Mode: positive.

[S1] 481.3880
[81.071, 14%] C6H9+
[93.071, 5%] C7H9+
[95.086, 11%] C7H11+
[99.081, 6%] C6H11O+
[105.070, 3%]
[109.102, 9%] C8H13+
[119.086, 5%] C9H11+
[121.101, 6%]
[123.081, 3%]
[123.117, 6%] C9H15+
[132.151, 3%]
[133.101, 6%] C10H13+
[135.117, 3%]
[137.132, 5%] C10H17+
[149.096, 100%] C10H13O+
[161.096, 4%]
[163.148, 4%]
[175.112, 25%] C12H15O+
[175.147, 4%]
[189.128, 81%] C13H17O+
[201.128, 5%] C14H17O+
[203.053, 3%]
[203.143, 17%] C14H19O+
[215.143, 4%] C15H19O+
[302.249, 5%]
[388.230, 5%]
[409.349, 14%]
[427.359, 26%] C29H47O2+ loss of 3 H2O
ID: C29H53O5+; most likely C29H52O5 as [M+H]+. No structure assigned. Observed at 321 s.

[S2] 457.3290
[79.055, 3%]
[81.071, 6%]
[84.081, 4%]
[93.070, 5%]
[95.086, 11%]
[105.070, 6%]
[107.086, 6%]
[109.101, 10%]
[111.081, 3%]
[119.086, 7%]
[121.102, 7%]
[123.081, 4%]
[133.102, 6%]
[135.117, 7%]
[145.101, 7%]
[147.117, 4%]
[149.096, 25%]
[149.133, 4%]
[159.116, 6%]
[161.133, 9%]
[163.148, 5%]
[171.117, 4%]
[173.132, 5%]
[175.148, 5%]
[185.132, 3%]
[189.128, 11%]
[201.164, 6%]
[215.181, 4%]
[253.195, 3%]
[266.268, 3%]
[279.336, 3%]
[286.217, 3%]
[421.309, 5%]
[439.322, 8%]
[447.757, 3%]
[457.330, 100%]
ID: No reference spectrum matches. Formula: undetermined. Precursor loses 2 H2O to 421.309. Low-mass fragments fit 171.117 C13H15+, 163.148 C12H19+, 161.133 C12H17+, 149.133 C11H17+, 149.096 C10H13O+, 147.117 C11H15+, 145.101 C11H13+, 133.102 C10H13+, 123.081 C8H11O+, 119.086 C9H11+, 111.081 C7H11O+, 109.101 C8H13+, 107.086 C8H11+, 105.070 C8H9+, 95.086 C7H11+, 93.070 C7H9+, 84.081 C5H10N+. Observed at 322 s.

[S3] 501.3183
[187.037, 20%] C9H8NaO3+
[337.272, 100%] C19H38NaO3+
[460.224, 7%]
[483.347, 7%]
[501.319, 58%] precursor
ID: Tentative composition C28H46NaO6+. Observed at 375 s.

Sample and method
Organism or sample type: Mus musculus
Acquired on: Q Exactive
Study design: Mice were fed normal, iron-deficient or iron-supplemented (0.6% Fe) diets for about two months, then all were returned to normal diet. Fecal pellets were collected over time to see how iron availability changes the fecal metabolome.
Time: day 12
Extract: methanol-water (4:1)
Health: healthy
Method: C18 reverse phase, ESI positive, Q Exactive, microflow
Material: feces
Diet phase: returned to normal diet
Treatment: iron-deficient diet
Data set: 09182020 Mouse diet study microflow
Tags: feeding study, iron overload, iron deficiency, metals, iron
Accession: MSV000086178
